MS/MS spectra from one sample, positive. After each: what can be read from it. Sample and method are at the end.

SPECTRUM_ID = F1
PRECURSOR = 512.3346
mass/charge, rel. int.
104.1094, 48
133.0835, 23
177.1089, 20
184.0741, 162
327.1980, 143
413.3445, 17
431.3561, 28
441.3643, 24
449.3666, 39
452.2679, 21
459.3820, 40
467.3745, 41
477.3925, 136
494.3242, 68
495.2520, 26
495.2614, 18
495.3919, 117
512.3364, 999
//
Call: Best ion formula, uncertain: C24H51NO8P+. RT 1.2 min.

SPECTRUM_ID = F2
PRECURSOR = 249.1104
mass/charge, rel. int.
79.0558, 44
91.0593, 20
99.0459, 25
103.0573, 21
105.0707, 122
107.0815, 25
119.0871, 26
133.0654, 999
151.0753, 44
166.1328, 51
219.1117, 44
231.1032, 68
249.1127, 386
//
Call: Best ion formula, uncertain: C14H17O4+. A better scan would help confirm this. Confidence 0.60. RT 1.3 min.
Fragment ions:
105.0707 C8H9+
133.0654 C9H9O+
151.0753 C9H11O2+ (C5H6O2 lost)
231.1032 C14H15O3+ (H2O lost)
249.1127 C14H17O4+ (precursor)

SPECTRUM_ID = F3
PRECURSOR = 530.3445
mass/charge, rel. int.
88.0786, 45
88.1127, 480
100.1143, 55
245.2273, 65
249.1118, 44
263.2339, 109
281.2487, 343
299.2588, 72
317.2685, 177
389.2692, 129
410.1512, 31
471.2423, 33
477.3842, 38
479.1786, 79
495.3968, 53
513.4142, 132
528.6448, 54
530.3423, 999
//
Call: Best ion formula, uncertain: C24H53NO9P+. This ion alone may not settle the call. Confidence 0.69. RT 1.3 min.
Fragment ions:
88.1127 C5H14N+
245.2273 C18H29+
249.1118 C14H17O4+
281.2487 C18H33O2+
299.2588 C18H35O3+
317.2685 C18H37O4+
530.3423 C24H53NO9P+ (precursor)

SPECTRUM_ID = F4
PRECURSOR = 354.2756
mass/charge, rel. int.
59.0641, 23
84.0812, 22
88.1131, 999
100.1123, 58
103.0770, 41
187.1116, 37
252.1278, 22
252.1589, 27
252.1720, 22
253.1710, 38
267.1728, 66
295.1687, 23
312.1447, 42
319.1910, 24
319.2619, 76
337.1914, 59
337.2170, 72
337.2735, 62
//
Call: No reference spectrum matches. Candidate ion formulas, none certain: C19H36N3O3+, score 0.19. Low-mass fragments fit 100.1123 C6H14N+, 88.1131 C5H14N+. RT 1.2 min.

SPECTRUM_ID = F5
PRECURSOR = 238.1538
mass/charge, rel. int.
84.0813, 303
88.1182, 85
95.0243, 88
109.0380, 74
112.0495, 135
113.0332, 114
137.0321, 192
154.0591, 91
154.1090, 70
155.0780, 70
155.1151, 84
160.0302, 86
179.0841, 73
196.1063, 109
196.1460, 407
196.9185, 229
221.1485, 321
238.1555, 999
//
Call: Best ion formula, uncertain: C12H20N3O2+. A better scan would help confirm this. RT 1.2 min.

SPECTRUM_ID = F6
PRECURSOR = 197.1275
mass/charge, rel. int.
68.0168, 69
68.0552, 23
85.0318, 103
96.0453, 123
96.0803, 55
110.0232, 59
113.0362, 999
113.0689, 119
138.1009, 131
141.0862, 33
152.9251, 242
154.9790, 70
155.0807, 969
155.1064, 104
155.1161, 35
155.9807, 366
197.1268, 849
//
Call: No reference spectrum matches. Formula: undetermined. Neutral losses: C3H6 to 155.0807. Low-mass fragments fit 96.0453 C5H6NO+. RT 1.2 min.

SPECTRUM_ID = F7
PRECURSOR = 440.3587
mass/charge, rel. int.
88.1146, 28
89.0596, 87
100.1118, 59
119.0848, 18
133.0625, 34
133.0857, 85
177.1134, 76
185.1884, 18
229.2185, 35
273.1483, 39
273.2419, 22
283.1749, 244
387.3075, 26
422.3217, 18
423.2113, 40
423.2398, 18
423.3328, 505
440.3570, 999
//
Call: [M+NH4]+ of C22H46O7; a weak lead is CCCCCCCCCCOCCOCCOCCOCCOCCOCCO or something close to it. Confidence 0.57. RT 1.1 min.
Ranked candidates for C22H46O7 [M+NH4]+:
CCCCCCCCCCOCCOCCOCCOCCOCCOCCO (0.57)
CC(C)CCCCCCCOCCOCCOCCOCCOCCOCCO (0.05)
CCCCCC(CCC)COCCOCCOCCOCCOCCOCCO (0.03)
something else (0.35)
Fragment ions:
89.0596 C4H9O2+
133.0857 C6H13O3+
177.1134 C8H17O4+
283.1749 C12H27O7+
423.3328 C22H47O7+ (NH3 lost)
440.3570 C22H50NO7+ (precursor)

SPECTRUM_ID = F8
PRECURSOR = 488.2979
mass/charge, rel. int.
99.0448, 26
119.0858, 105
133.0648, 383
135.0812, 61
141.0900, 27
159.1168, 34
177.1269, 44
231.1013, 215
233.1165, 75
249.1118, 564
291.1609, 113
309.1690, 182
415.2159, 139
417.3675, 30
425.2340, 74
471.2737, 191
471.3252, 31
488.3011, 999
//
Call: Best ion formula, uncertain: C28H42NO6+. Confidence 0.89. RT 1.3 min.
Fragment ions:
99.0448 C5H7O2+
119.0858 C9H11+
133.0648 C9H9O+
135.0812 C9H11O+
141.0900 C8H13O2+
159.1168 C12H15+
177.1269 C12H17O+
231.1013 C14H15O3+
233.1165 C14H17O3+
249.1118 C14H17O4+
291.1609 C17H23O4+
309.1690 C17H25O5+
425.2340 C26H33O5+ (C2H9NO lost)
471.2737 C28H39O6+ (NH3 lost)
488.3011 C28H42NO6+ (precursor)

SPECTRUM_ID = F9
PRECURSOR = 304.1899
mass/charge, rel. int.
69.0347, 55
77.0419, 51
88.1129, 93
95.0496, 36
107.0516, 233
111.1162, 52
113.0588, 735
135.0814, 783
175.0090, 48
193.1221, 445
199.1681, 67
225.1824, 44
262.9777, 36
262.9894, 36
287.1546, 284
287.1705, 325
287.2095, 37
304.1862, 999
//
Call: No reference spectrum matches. Candidate ion formulas, none certain: C18H26NO3+, score 0.75. If right, neutral C18H25NO3, [M+H]+. Under C18H26NO3+: main product ions: 199.1681 C12H23O2+, 193.1221 C12H17O2+, 135.0814 C9H11O+, 113.0588 C6H9O2+, 111.1162 C8H15+, 95.0496 C6H7O+, 88.1129 C5H14N+, 69.0347 C4H5O+. RT 1.2 min.

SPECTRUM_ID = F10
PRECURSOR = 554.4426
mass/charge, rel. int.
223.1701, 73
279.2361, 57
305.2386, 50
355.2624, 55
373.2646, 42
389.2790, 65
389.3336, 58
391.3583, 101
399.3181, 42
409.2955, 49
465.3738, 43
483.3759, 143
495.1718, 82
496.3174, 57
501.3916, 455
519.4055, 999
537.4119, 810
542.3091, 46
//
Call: Best ion formula, uncertain: C32H60NO6+. Confidence 0.59. RT 1.2 min.
Ranked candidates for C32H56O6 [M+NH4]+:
2,3-bis(2-oxotetradecyl)but-2-enedioic acid, CCCCCCCCCCCCC(=O)CC(C(=O)O)=C(CC(=O)CCCCCCCCCCCC)C(=O)O (0.06)
CCCCCCC1CC(C2CCC(C(=O)O)C(O)C2)C(CCCCCC)CC1C1CCC(C(=O)O)C(O)C1 (0.04)
something else (0.90)
Fragment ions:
223.1701 C14H23O2+
391.3583 C26H47O2+
409.2955 C24H41O5+
465.3738 C32H49O2+ (H11NO4 lost)
501.3916 C32H53O4+ (2 H2O + NH3 lost)
519.4055 C32H55O5+ (H2O + NH3 lost)
537.4119 C32H57O6+ (NH3 lost)

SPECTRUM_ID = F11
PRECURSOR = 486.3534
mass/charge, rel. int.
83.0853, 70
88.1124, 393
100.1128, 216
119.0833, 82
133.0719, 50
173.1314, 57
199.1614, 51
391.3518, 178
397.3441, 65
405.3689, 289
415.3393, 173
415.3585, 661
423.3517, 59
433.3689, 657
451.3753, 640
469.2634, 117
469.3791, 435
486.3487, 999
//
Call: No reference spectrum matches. Formula: undetermined. Low-mass fragments fit 100.1128 C6H14N+, 88.1124 C5H14N+, 83.0853 C6H11+. RT 1.2 min.

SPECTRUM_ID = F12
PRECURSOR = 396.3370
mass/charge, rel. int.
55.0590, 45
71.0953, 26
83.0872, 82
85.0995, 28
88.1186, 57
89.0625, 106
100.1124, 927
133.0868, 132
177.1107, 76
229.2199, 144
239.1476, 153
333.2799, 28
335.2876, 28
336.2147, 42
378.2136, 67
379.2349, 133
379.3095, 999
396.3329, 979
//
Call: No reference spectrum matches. Formula: undetermined. Low-mass fragments fit 133.0868 C6H13O3+, 100.1124 C6H14N+. RT 1.2 min.

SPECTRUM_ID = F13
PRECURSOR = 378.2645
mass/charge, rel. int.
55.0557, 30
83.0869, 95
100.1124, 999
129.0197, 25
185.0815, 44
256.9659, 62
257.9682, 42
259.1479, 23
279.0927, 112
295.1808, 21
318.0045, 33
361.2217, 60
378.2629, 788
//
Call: C22H36NO4+; most likely C22H35NO4 as [M+H]+. No structure assigned. Likely class: Benzene and substituted derivatives. A better scan would help confirm this. Confidence 0.79. RT 1.1 min.
Ranked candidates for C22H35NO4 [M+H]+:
CCCCCCCCOC(=O)c1ccccc1C(=O)OCCN(CC)CC (0.14)
something else (0.86)
Fragment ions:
100.1124 C6H14N+
185.0815 C9H13O4+
378.2629 C22H36NO4+ (precursor)

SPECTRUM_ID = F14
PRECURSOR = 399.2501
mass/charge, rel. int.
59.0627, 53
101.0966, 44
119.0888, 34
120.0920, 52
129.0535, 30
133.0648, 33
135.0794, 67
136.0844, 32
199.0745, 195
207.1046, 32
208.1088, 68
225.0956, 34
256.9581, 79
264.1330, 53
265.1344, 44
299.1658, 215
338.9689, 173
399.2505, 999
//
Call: Best ion formula, uncertain: C18H40O7P+. RT 1.2 min.

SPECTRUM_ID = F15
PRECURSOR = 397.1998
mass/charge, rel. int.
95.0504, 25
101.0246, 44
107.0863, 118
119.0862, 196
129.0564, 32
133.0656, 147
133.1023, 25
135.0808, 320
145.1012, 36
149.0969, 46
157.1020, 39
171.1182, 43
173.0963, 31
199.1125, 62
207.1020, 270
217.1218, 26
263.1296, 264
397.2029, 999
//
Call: Best ion formula, uncertain: C24H29O5+. Confidence 0.58. RT 1.2 min.
Ranked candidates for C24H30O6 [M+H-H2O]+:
Dimethyldibenzylidene sorbitol, Cc1ccc(C2OC3COC(c4ccc(C)c(C)c4)OC3C(C(O)CO)O2)cc1C (0.10)
Cc1cc(C)cc(C2OC3COC(c4cc(C)cc(C)c4)OC3C(C(O)CO)O2)c1 (0.03)
something else (0.87)
Fragment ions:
95.0504 C6H7O+
101.0246 C4H5O3+
107.0863 C8H11+
119.0862 C9H11+
133.0656 C9H9O+
133.1023 C10H13+
135.0808 C9H11O+
145.1012 C11H13+
149.0969 C10H13O+
157.1020 C12H13+
171.1182 C13H15+
173.0963 C12H13O+
199.1125 C14H15O+
207.1020 C12H15O3+
217.1218 C14H17O2+
263.1296 C15H19O4+
397.2029 C24H29O5+ (precursor)

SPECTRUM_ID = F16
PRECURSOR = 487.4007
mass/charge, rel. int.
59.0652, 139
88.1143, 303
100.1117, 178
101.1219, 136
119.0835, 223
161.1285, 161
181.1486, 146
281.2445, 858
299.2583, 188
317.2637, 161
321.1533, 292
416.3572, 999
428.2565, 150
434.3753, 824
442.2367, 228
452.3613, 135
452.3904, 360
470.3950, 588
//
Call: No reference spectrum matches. Formula: undetermined. Low-mass fragments fit 100.1117 C6H14N+. RT 1.2 min.

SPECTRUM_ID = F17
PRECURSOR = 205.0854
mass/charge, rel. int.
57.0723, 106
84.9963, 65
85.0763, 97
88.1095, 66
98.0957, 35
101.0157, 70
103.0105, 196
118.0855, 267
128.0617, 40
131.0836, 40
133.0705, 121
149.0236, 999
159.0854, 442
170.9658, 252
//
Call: The ion is C12H13O3+. RT 1.1 min.

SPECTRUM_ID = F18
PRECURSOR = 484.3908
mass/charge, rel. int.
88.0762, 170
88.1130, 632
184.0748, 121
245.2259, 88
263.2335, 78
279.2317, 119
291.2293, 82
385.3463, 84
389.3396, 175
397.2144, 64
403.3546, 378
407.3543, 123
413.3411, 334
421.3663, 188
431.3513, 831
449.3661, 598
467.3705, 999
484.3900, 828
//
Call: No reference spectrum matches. Formula: undetermined. Low-mass fragments fit 88.1130 C5H14N+, 88.0762 C4H10NO+. RT 1.2 min.

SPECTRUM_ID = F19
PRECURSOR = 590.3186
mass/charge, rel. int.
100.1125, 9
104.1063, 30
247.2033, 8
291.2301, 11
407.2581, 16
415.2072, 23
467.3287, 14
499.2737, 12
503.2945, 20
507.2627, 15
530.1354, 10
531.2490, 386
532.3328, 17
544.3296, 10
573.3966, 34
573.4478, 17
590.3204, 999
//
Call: Likely the lipid LPC 22:6 (C30H50NO7P, [M+Na]+). Confidence 0.72. RT 1.3 min.
Fragment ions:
104.1063 C5H14NO+
503.2945 C29H44O5P+ (CH6NNaO2 lost)
531.2490 C27H41NaO7P+ (C3H9N lost)
590.3204 C30H50NNaO7P+ (precursor)

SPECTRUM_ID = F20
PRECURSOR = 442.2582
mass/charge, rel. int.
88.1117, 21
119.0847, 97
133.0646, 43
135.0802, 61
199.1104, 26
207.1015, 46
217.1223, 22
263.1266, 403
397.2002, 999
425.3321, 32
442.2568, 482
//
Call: Best ion formula, uncertain: C26H36NO5+. This ion alone may not settle the call. Confidence 0.75. RT 1.1 min.
Fragment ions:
119.0847 C9H11+
133.0646 C9H9O+
135.0802 C9H11O+
207.1015 C12H15O3+
263.1266 C15H19O4+
397.2002 C24H29O5+ (C2H7N lost)
442.2568 C26H36NO5+ (precursor)

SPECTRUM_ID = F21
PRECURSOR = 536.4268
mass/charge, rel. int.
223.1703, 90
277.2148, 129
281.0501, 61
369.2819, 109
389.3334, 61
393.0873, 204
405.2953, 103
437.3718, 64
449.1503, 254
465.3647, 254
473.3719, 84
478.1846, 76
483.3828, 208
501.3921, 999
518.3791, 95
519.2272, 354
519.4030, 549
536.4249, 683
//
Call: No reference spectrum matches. Formula: undetermined. Neutral losses: NH3 to 519.4030, H2O + NH3 to 501.3921. RT 1.2 min.

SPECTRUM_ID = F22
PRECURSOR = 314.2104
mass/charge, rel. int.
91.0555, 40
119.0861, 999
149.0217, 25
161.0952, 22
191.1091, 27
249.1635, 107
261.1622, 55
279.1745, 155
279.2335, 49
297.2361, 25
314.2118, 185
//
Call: C20H28NO2+; most likely C20H24O2 as [M+NH4]+. No structure assigned. Confidence 0.79. RT 1.3 min.
Fragment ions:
91.0555 C7H7+
119.0861 C9H11+
249.1635 C19H21+ (CH7NO2 lost)
261.1622 C20H21+ (2 H2O + NH3 lost)
279.1745 C20H23O+ (H2O + NH3 lost)
314.2118 C20H28NO2+ (precursor)

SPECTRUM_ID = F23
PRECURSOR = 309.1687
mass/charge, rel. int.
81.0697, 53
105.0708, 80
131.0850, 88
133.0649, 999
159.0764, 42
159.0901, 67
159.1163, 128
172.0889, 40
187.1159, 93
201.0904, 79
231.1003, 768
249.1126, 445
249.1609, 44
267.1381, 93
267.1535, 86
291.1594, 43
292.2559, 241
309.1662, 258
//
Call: C17H25O5+; most likely C17H24O5 as [M+H]+. No structure assigned. Confidence 0.83. RT 1.3 min.
Fragment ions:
81.0697 C6H9+
105.0708 C8H9+
131.0850 C10H11+
133.0649 C9H9O+
159.1163 C12H15+
231.1003 C14H15O3+ (C3H10O2 lost)
249.1126 C14H17O4+ (C3H8O lost)
291.1594 C17H23O4+ (H2O lost)

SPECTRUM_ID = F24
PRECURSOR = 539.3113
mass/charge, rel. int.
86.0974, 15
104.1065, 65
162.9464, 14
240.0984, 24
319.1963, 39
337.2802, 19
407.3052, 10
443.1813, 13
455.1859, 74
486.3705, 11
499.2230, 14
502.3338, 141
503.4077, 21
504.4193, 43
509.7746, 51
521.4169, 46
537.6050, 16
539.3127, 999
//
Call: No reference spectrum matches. Formula: undetermined. Low-mass fragments fit 104.1065 C5H14NO+, 86.0974 C5H12N+. Often a marker: 104.1065 (choline); isomers are possible. RT 1.3 min.

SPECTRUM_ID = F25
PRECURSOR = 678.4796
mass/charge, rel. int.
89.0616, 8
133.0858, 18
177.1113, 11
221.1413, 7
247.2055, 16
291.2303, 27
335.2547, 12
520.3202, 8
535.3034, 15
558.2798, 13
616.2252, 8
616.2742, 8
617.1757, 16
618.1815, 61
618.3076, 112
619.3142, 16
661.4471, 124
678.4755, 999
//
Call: Best ion formula, uncertain: C35H68NO11+. A better scan would help confirm this. RT 1.3 min.

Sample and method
Organism: Homo sapiens
Study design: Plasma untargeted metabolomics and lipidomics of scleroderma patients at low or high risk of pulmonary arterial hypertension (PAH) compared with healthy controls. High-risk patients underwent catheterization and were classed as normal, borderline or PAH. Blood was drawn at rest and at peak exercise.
This injection: method: reversed-phase LC-MS, positive mode, QTOF; treatment: rest; material: plasma; clinical group: healthy control
Study: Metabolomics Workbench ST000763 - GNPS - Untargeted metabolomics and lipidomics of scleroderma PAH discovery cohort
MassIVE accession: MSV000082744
